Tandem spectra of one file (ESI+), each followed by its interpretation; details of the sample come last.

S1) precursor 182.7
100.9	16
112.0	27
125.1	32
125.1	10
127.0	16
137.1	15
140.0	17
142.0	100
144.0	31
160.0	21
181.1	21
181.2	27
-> Likely inorganic or metal-containing ion. (p = 0.65). Eluted at 92 s.

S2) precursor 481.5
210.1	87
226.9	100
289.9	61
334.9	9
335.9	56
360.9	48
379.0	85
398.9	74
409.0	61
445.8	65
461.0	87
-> Likely inorganic or metal-containing ion. (p = 0.65). Eluted at 165 s.

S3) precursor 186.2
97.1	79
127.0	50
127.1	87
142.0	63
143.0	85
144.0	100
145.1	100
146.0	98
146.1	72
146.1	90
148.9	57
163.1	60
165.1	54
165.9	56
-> Best ion formula, uncertain: C12H28N+. Eluted at 230 s.

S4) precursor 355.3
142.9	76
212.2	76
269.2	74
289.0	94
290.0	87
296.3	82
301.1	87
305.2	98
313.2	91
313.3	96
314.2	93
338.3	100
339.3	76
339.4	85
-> Best ion formula, uncertain: C21H43N2O2+. Another ion of the same compound would help confirm this. Eluted at 364 s.

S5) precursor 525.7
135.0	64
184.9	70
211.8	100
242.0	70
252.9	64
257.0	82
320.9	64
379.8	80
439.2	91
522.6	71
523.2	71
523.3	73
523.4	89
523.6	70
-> Likely inorganic or metal-containing ion. (p = 0.65). Eluted at 585 s.

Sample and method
Sample origin: Homo sapiens
Acquired on: maXis
Method: electrospray ionization (positive), C18 reverse phase, maXis Impact
Material: skin swab
Extract: ethanol-water (1:1)
Clinical group: healthy
Project: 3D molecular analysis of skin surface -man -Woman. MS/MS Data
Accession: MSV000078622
